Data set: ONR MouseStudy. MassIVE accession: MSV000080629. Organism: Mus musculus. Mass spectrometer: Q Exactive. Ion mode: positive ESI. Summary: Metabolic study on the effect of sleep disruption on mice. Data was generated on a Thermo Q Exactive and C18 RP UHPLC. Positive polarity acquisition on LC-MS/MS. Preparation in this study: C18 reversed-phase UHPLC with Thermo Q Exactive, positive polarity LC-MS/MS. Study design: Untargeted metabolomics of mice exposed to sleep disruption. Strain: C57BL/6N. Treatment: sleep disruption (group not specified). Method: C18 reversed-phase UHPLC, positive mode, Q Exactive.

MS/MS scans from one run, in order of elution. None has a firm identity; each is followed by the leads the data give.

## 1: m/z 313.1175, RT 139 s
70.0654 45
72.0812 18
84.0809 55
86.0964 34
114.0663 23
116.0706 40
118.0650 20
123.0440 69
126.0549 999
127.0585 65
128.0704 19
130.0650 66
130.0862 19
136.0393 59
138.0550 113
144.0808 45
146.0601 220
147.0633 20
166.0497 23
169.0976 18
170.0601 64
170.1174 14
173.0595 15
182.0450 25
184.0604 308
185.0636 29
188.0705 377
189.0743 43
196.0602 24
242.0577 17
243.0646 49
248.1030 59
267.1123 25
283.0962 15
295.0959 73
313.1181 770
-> Tentatively Calipyridone C, Cc1cc(O)cc(=O)n1C(Cc1c[nH]c2ccccc12)C(=O)O (C17H16N2O4, [M+H]+).
Chance of each structure for C17H16N2O4 [M+H]+: Calipyridone C, Cc1cc(O)cc(=O)n1C(Cc1c[nH]c2ccccc12)C(=O)O 51%; 2-(2,6-dihydroxyanilino)-3-(1H-indol-3-yl)propanoic acid, O=C(O)C(Cc1c[nH]c2ccccc12)Nc1c(O)cccc1O 3%; other 46%
Assigned peaks: 70.0654 C4H8N+; 84.0809 C5H10N+; 123.0440 C7H7O2+ (C10H10N2O2 lost); 126.0549 C6H8NO2+ (C11H9NO2 lost); 130.0650 C9H8N+ (C8H9NO4 lost); 136.0393 C7H6NO2+ (C10H11NO2 lost); 138.0550 C7H8NO2+ (C10H9NO2 lost); 144.0808 C10H10N+ (C7H7NO4 lost); 146.0601 C9H8NO+ (C8H9NO3 lost); 170.0601 C11H8NO+ (C6H9NO3 lost); 184.0604 C8H10NO4+ (C9H7N lost); 188.0705 C11H10NO2+ (C6H7NO2 lost); 243.0646 C14H11O4+ (C3H6N2 lost); 313.1181 C17H17N2O4+ precursor

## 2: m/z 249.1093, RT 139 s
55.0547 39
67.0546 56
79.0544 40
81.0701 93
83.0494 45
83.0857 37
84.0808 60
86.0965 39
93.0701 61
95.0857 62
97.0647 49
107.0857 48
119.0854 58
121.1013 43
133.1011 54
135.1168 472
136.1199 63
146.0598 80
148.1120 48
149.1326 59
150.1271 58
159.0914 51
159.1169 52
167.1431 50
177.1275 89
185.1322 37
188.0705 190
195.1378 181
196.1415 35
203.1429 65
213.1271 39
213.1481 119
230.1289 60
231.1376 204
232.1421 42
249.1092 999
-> Small ions: 159.0914 C10H11N2+, 149.1326 C11H17+, 135.1168 C10H15+, 119.0854 C9H11+, 107.0857 C8H11+, 95.0857 C7H11+, 93.0701 C7H9+, 86.0965 C5H12N+, 84.0808 C5H10N+, 83.0857 C6H11+, 81.0701 C6H9+, 79.0544 C6H7+, 67.0546 C5H7+, 55.0547 C4H7+.

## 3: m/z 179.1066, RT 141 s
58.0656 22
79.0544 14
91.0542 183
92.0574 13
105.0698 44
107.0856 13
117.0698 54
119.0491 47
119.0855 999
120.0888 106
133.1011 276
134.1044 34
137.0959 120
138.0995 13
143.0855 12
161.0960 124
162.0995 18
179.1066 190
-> Likely formula C11H14O2 ([M+H]+, ion C11H15O2+).
Assigned peaks: 91.0542 C7H7+ (C4H8O2 lost); 105.0698 C8H9+ (C3H6O2 lost); 117.0698 C9H9+ (C2H6O2 lost); 119.0491 C8H7O+ (C3H8O lost); 119.0855 C9H11+ (C2H4O2 lost); 137.0959 C9H13O+ (C2H2O lost); 161.0960 C11H13O+ (H2O lost); 179.1066 C11H15O2+ precursor

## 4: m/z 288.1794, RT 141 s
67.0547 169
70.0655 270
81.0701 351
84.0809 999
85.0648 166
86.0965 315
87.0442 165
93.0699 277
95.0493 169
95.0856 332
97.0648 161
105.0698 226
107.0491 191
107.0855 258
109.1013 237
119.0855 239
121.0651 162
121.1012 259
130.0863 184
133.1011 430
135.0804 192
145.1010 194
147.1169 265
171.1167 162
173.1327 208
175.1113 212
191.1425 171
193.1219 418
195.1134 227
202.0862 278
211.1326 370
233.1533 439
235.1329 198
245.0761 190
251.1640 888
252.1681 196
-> Ion formula probably C14H26NO5+.
Assigned peaks: 67.0547 C5H7+; 81.0701 C6H9+; 85.0648 C5H9O+; 87.0442 C4H7O2+; 93.0699 C7H9+ (C7H17NO5 lost); 95.0493 C6H7O+ (C8H19NO4 lost); 95.0856 C7H11+ (C7H15NO5 lost); 97.0648 C6H9O+ (C8H17NO4 lost); 105.0698 C8H9+ (C6H17NO5 lost); 107.0491 C7H7O+ (C7H19NO4 lost); 107.0855 C8H11+ (C6H15NO5 lost); 109.1013 C8H13+ (C6H13NO5 lost); 119.0855 C9H11+ (C5H15NO5 lost); 121.0651 C8H9O+ (C6H17NO4 lost); 135.0804 C9H11O+ (C5H15NO4 lost); 145.1010 C11H13+ (C3H13NO5 lost); 147.1169 C11H15+ (C3H11NO5 lost); 171.1167 C13H15+ (CH11NO5 lost); 173.1327 C13H17+ (CH9NO5 lost); 175.1113 C12H15O+ (C2H11NO4 lost); 191.1425 C13H19O+ (CH7NO4 lost); 193.1219 C12H17O2+ (C2H9NO3 lost); 211.1326 C12H19O3+ (C2H7NO2 lost); 235.1329 C14H19O3+ (2 H2O + NH3 lost)

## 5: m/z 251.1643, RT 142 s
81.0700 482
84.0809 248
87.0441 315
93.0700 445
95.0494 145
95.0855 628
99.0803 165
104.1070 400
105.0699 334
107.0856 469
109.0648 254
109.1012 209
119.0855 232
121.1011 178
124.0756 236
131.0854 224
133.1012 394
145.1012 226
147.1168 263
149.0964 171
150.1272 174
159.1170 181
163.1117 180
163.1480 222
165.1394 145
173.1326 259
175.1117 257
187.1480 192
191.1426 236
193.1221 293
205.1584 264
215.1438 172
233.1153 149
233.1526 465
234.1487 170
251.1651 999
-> Mass differences fit 2 H2O to 215.1438, CH2O2 to 205.1584, C2H4O2 to 191.1426, CH2O2 + H2O to 187.1480. Small ions: 173.1326 C13H17+, 163.1480 C12H19+, 159.1170 C12H15+, 149.0964 C10H13O+, 147.1168 C11H15+, 145.1012 C11H13+, 131.0854 C10H11+, 119.0855 C9H11+, 109.1012 C8H13+, 107.0856 C8H11+, 105.0699 C8H9+, 104.1070 C5H14NO+, 95.0855 C7H11+, 93.0700 C7H9+, 87.0441 C4H7O2+, 84.0809 C5H10N+, 81.0700 C6H9+.

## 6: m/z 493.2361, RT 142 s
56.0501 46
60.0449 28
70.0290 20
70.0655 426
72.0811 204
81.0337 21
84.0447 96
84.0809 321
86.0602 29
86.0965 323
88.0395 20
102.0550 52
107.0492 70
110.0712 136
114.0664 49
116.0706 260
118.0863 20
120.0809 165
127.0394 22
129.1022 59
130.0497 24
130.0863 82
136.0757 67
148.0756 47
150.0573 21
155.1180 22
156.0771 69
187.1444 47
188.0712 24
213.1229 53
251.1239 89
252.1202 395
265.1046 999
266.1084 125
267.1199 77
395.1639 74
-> Small ions: 120.0809 C8H10N+, 116.0706 C5H10NO2+, 102.0550 C4H8NO2+, 86.0965 C5H12N+, 84.0809 C5H10N+, 84.0447 C4H6NO+, 72.0811 C4H10N+, 70.0655 C4H8N+.

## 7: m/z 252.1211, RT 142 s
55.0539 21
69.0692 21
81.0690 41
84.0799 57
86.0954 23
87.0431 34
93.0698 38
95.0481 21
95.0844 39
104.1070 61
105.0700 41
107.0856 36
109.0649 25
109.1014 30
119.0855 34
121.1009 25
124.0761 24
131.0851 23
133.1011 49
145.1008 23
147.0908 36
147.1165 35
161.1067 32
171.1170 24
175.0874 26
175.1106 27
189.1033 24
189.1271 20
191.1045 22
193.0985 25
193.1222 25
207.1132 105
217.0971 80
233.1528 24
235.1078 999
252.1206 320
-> Ion formula C11H19NNaO4+; adduct and structure open. Another ion of the same compound would help confirm this. Much of the strong signal is not assigned to this ion.

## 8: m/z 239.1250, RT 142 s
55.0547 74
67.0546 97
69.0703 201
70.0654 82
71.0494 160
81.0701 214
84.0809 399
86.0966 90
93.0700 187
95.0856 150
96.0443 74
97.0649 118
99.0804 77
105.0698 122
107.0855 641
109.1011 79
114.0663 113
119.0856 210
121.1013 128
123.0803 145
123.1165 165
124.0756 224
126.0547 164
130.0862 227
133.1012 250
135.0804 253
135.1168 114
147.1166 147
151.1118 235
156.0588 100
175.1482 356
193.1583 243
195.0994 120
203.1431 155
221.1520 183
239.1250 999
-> Small ions: 123.1165 C9H15+, 109.1011 C8H13+, 95.0856 C7H11+, 86.0966 C5H12N+, 84.0809 C5H10N+, 81.0701 C6H9+, 70.0654 C4H8N+, 69.0703 C5H9+, 67.0546 C5H7+, 55.0547 C4H7+.

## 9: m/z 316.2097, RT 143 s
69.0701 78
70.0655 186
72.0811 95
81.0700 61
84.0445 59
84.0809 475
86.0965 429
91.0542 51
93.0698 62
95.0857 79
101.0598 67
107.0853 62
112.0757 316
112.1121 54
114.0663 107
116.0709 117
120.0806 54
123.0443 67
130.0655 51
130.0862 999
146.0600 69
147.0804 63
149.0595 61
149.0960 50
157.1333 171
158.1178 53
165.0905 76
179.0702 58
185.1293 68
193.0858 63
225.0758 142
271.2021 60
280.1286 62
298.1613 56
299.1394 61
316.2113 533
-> Ion formula probably C16H30NO5+. This scan alone may not settle the call.
Assigned peaks: 69.0701 C5H9+; 70.0655 C4H8N+; 72.0811 C4H10N+; 81.0700 C6H9+; 84.0445 C4H6NO+; 84.0809 C5H10N+; 86.0965 C5H12N+; 91.0542 C7H7+; 93.0698 C7H9+; 95.0857 C7H11+; 101.0598 C5H9O2+; 107.0853 C8H11+; 112.0757 C6H10NO+; 112.1121 C7H14N+; 116.0709 C5H10NO2+; 120.0806 C8H10N+ (C8H20O5 lost); 123.0443 C7H7O2+ (C9H23NO3 lost); 130.0655 C9H8N+ (C7H22O5 lost); 130.0862 C6H12NO2+ (C10H18O3 lost); 146.0600 C9H8NO+ (C7H22O4 lost); 147.0804 C10H11O+ (C6H19NO4 lost); 149.0595 C9H9O2+ (C7H21NO3 lost); 149.0960 C10H13O+ (C6H17NO4 lost); 158.1178 C8H16NO2+ (C8H14O3 lost); 165.0905 C10H13O2+ (C6H17NO3 lost); 316.2113 C16H30NO5+ precursor

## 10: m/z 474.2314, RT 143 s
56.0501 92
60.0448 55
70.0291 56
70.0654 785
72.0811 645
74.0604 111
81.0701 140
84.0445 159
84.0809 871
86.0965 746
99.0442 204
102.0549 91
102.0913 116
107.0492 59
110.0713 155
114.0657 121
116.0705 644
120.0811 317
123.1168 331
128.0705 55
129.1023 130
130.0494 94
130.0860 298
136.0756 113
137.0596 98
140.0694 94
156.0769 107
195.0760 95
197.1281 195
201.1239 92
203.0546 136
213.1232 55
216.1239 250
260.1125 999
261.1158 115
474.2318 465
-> Small ions: 130.0494 C5H8NO3+, 123.1168 C9H15+, 120.0811 C8H10N+, 116.0705 C5H10NO2+, 114.0657 C4H8N3O+, 102.0549 C4H8NO2+, 86.0965 C5H12N+, 84.0809 C5H10N+, 84.0445 C4H6NO+, 81.0701 C6H9+, 74.0604 C3H8NO+, 72.0811 C4H10N+, 70.0654 C4H8N+, 70.0291 C3H4NO+, 60.0448 C2H6NO+, 56.0501 C3H6N+.

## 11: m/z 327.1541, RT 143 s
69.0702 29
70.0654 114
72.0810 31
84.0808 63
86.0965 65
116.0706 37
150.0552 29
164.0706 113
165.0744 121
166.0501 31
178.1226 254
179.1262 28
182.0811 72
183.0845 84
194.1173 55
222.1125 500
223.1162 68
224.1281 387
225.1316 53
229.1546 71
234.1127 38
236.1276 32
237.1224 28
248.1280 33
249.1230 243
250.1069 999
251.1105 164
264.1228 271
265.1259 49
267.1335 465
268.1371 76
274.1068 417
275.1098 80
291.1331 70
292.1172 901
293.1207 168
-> Ion formula probably C15H23N2O6+.
Assigned peaks: 70.0654 C4H8N+; 84.0808 C5H10N+; 86.0965 C5H12N+; 164.0706 C9H10NO2+ (C6H13NO4 lost); 178.1226 C11H16NO+ (C4H7NO5 lost); 182.0811 C9H12NO3+ (C6H11NO3 lost); 194.1173 C11H16NO2+ (C4H7NO4 lost); 222.1125 C12H16NO3+ (C3H7NO3 lost); 224.1281 C12H18NO3+ (C3H5NO3 lost); 229.1546 C11H21N2O3+ (C4H2O3 lost); 249.1230 C13H17N2O3+ (C2H6O3 lost); 250.1069 C13H16NO4+ (C2H7NO2 lost); 264.1228 C14H18NO4+ (CH5NO2 lost); 267.1335 C13H19N2O4+ (C2H4O2 lost); 274.1068 C15H16NO4+ (2 H2O + NH3 lost); 291.1331 C15H19N2O4+ (2 H2O lost); 292.1172 C15H18NO5+ (H2O + NH3 lost)

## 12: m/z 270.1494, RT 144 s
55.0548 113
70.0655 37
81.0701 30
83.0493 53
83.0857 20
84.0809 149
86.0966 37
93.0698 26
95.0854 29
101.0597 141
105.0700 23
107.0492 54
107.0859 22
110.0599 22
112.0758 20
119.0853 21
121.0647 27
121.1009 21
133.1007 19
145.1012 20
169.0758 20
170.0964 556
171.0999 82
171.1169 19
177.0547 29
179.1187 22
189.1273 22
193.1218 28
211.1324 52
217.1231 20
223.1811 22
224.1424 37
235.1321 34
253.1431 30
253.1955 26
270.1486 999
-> Ion formula probably C17H20NO2+.
Chance of each structure for C17H20NO2 [M]+: O=C(O)CCCC[n+]1ccc(Cc2ccccc2)cc1 (in silico) 6%; O=C(O)CCCC[n+]1cccc(Cc2ccccc2)c1 (in silico) 6%; other 88%
Assigned peaks: 55.0548 C4H7+; 70.0655 C4H8N+; 81.0701 C6H9+ (C11H11NO2 lost); 83.0493 C5H7O+ (C12H13NO lost); 84.0809 C5H10N+ (C12H10O2 lost); 86.0966 C5H12N+ (C12H8O2 lost); 93.0698 C7H9+ (C10H11NO2 lost); 95.0854 C7H11+ (C10H9NO2 lost); 101.0597 C5H9O2+ (C12H11N lost); 105.0700 C8H9+ (C9H11NO2 lost); 107.0492 C7H7O+ (C10H13NO lost); 107.0859 C8H11+ (C9H9NO2 lost); 110.0599 C6H8NO+ (C11H12O lost); 121.0647 C8H9O+ (C9H11NO lost); 170.0964 C12H12N+ (C5H8O2 lost); 193.1218 C12H17O2+ (C5H3N lost); 224.1424 C16H18N+ (CH2O2 lost); 270.1486 C17H20NO2+ precursor

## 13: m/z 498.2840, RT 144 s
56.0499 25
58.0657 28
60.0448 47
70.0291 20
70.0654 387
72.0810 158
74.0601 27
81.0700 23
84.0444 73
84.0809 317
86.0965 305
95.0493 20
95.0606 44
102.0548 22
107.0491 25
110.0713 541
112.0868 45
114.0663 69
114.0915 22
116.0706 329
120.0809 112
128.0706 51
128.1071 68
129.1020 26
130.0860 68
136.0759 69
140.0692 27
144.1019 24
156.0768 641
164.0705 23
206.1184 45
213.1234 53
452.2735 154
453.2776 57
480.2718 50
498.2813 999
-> Small ions: 120.0809 C8H10N+, 116.0706 C5H10NO2+, 95.0606 C5H7N2+, 86.0965 C5H12N+, 84.0809 C5H10N+, 84.0444 C4H6NO+, 72.0810 C4H10N+, 70.0654 C4H8N+, 60.0448 C2H6NO+.

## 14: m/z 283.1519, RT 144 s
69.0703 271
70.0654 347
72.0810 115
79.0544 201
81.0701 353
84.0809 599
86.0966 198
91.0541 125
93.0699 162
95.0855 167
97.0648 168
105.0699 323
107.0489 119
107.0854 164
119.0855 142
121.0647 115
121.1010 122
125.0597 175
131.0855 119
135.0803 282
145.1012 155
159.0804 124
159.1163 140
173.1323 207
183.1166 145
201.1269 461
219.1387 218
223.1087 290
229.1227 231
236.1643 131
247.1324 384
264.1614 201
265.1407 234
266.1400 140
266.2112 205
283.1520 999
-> Mass differences fit H2O to 265.1407. Small ions: 173.1323 C13H17+, 159.1163 C12H15+, 145.1012 C11H13+, 131.0855 C10H11+, 119.0855 C9H11+, 107.0854 C8H11+, 105.0699 C8H9+, 95.0855 C7H11+, 93.0699 C7H9+, 91.0541 C7H7+, 86.0966 C5H12N+, 84.0809 C5H10N+, 81.0701 C6H9+, 79.0544 C6H7+, 72.0810 C4H10N+, 70.0654 C4H8N+, 69.0703 C5H9+.

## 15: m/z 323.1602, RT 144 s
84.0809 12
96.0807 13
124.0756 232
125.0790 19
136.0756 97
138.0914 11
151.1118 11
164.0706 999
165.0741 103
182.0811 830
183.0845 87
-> Ion formula probably C16H23N2O5+.
Assigned peaks: 124.0756 C7H10NO+ (C9H13NO4 lost); 136.0756 C8H10NO+ (C8H13NO4 lost); 164.0706 C9H10NO2+ (C7H13NO3 lost); 182.0811 C9H12NO3+ (C7H11NO2 lost)

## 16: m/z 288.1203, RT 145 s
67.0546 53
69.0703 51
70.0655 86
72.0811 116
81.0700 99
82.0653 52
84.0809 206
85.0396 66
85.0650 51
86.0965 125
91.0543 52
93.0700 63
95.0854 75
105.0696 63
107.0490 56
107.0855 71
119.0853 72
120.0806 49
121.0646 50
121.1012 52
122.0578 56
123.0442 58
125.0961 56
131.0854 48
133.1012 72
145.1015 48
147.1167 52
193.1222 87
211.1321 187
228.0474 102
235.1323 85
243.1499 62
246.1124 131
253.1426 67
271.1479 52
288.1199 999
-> Likely formula C14H19NO4 ([M+Na]+, ion C14H19NNaO4+). Another ion of the same compound would help confirm this.
Assigned peaks: 67.0546 C5H7+; 69.0703 C5H9+; 70.0655 C4H8N+; 72.0811 C4H10N+; 81.0700 C6H9+; 82.0653 C5H8N+; 84.0809 C5H10N+; 85.0650 C5H9O+; 86.0965 C5H12N+; 91.0543 C7H7+ (C7H12NNaO4 lost); 93.0700 C7H9+ (C7H10NNaO4 lost); 95.0854 C7H11+ (C7H8NNaO4 lost); 105.0696 C8H9+ (C6H10NNaO4 lost); 107.0490 C7H7O+ (C7H12NNaO3 lost); 107.0855 C8H11+ (C6H8NNaO4 lost); 119.0853 C9H11+ (C5H8NNaO4 lost); 120.0806 C8H10N+ (C6H9NaO4 lost); 121.0646 C8H9O+ (C6H10NNaO3 lost); 122.0578 C5H9NNaO+ (C9H10O3 lost); 123.0442 C7H7O2+ (C7H12NNaO2 lost); 125.0961 C8H13O+ (C6H6NNaO3 lost); 131.0854 C10H11+ (C4H8NNaO4 lost); 145.1015 C11H13+ (C3H6NNaO4 lost); 147.1167 C11H15+ (C3H4NNaO4 lost); 193.1222 C12H17O2+ (C2H2NNaO2 lost); 211.1321 C12H19O3+ (C2NNaO lost); 235.1323 C14H19O3+ (NNaO lost); 246.1124 C14H16NO3+ (H3NaO lost); 288.1199 C14H19NNaO4+ precursor
